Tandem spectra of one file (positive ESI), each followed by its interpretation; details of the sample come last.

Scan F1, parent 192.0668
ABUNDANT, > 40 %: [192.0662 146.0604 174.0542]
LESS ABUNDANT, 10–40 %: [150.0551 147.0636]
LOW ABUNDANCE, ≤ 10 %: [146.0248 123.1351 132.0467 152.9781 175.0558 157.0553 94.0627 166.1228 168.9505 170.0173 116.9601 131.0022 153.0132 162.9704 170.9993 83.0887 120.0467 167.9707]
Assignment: Likely formula C10H9NO3 ([M+H]+, ion C10H10NO3+). This scan alone may not settle the call. Eluted at 265 s.
Peak formulas, by exact mass: m/z 146.0604 C9H8NO+ (CH2O2 lost); m/z 150.0551 C8H8NO2+ (C2H2O lost); m/z 192.0662 C10H10NO3+ (precursor)

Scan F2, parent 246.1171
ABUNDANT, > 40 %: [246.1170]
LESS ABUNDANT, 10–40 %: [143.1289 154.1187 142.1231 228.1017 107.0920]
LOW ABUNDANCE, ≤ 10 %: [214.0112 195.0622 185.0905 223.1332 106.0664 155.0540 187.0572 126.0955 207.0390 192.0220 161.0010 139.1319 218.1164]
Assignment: Precursor loses C3H9NO2 to 155.0540. No formula scored well. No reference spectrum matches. Eluted at 303 s.

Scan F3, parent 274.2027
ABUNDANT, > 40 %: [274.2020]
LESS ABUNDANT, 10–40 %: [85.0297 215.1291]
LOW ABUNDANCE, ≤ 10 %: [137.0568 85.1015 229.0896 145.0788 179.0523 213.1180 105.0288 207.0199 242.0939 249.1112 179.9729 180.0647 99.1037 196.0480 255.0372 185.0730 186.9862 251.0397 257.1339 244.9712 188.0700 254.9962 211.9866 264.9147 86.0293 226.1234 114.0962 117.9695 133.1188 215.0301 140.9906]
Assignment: Composition C14H28NO4+; not identified further. This scan alone may not settle the call. Eluted at 275 s.

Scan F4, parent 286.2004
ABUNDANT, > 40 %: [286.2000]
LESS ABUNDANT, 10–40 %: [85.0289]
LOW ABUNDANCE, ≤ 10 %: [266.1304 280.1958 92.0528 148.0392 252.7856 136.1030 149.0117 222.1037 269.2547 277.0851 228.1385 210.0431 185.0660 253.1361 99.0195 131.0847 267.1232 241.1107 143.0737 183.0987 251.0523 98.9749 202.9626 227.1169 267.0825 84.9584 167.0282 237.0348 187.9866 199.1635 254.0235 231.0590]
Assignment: Low-mass fragments fit 85.0289 C4H5O2+. No formula scored well. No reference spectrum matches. Eluted at 282 s.

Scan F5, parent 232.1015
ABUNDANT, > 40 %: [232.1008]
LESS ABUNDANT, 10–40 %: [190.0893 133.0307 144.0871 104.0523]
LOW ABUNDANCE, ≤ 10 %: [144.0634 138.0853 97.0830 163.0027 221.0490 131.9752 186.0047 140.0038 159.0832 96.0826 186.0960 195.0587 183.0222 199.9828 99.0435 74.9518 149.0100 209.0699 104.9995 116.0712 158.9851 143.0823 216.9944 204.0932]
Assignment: Precursor loses CH2O2 to 186.0960. Low-mass fragments fit 116.0712 C5H10NO2+. No formula scored well. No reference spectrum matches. Eluted at 275 s.

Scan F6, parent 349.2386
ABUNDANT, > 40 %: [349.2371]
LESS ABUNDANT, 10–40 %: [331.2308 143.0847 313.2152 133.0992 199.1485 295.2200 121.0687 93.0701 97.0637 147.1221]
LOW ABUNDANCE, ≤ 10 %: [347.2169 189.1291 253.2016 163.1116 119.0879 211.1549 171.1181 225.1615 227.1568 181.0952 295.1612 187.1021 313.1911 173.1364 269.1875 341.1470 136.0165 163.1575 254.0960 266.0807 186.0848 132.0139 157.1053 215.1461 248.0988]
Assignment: Composition C21H33O4+; not identified further. Eluted at 314 s.

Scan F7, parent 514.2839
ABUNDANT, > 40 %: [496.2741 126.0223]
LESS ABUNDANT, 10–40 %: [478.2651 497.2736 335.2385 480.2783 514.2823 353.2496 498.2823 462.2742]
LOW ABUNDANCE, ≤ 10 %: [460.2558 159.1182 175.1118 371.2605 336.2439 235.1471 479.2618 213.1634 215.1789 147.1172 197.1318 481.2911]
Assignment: Likely formula C26H43NO7S ([M+H]+, ion C26H44NO7S+). Class: Steroids and steroid derivatives. Eluted at 313 s.
Ranked candidates for C26H43NO7S [M+H]+: CC(CCC(=O)NCCS(=O)(=O)O)C1CCC2C3C(=O)C(O)C4CC(O)CCC4(C)C3CCC12C (in silico): 11%; 7-oxo-taurodeoxycholate, CC(CCC(=O)NCCS(=O)(=O)O)C1CCC2C3C(=O)CC4CC(O)CCC4(C)C3CC(O)C12C: 9%; other: 80%
Peak formulas, by exact mass: m/z 126.0223 C2H8NO3S+; m/z 147.1172 C11H15+; m/z 159.1182 C12H15+; m/z 175.1118 C12H15O+; m/z 335.2385 C24H31O+; m/z 353.2496 C24H33O2+; m/z 371.2605 C24H35O3+; m/z 460.2558 C26H38NO4S+ (3 H2O lost); m/z 478.2651 C26H40NO5S+ (2 H2O lost); m/z 496.2741 C26H42NO6S+ (H2O lost); m/z 514.2823 C26H44NO7S+ (precursor)

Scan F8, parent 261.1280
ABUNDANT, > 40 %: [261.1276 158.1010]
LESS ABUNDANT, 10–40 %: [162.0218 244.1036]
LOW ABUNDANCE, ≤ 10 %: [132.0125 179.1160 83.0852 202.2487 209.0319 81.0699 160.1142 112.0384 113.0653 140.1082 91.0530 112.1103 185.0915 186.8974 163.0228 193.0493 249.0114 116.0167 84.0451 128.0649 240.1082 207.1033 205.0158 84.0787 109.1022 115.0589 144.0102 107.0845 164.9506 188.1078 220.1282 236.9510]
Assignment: Best ion formula, uncertain: C11H21N2O3S+. Eluted at 268 s.
Ranked candidates for C11H20N2O3S [M+H]+: 2-[(2-pentyl-1,3-thiazolidine-4-carbonyl)amino]acetic acid, CCCCCC1NC(C(=O)NCC(=O)O)CS1: 14%; other: 86%
Peak formulas, by exact mass: m/z 81.0699 C6H9+; m/z 83.0852 C6H11+; m/z 84.0451 C4H6NO+; m/z 109.1022 C8H13+; m/z 115.0589 C6H11S+; m/z 116.0167 C4H6NOS+; m/z 132.0125 C4H6NO2S+; m/z 140.1082 C8H14NO+; m/z 158.1010 C8H16NS+; m/z 162.0218 C5H8NO3S+ (C6H13N lost); m/z 261.1276 C11H21N2O3S+ (precursor)

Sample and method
MS platform: maXis
Run type: pooled QC
Project: CalTech murine model autism study
Keywords: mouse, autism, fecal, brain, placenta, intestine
